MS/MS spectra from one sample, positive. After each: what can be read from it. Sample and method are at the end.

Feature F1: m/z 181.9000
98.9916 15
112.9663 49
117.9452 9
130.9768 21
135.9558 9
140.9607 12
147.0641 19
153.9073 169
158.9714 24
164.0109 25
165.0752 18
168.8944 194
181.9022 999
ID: Reads as inorganic or metal-containing ion. (p = 0.80). Retention time: 0.6 min.

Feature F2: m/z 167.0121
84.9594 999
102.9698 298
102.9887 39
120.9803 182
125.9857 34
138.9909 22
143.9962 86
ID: Reads as inorganic or metal-containing ion. (p = 0.80). Retention time: 0.6 min.

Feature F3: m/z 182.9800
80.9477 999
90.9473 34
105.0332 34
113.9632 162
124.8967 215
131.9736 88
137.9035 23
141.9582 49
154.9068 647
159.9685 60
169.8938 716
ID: Reads as inorganic or metal-containing ion. (p = 0.80). Retention time: 0.6 min.

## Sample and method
Source given for the study: environmental samples
Acquired on: Q Exactive
Extract: solid phase extraction (PPL), methanol
Method: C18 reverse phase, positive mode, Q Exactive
Material: soil dissolved organic matter
Setting: Amazon rain-forest soil
Title: Soil DOM
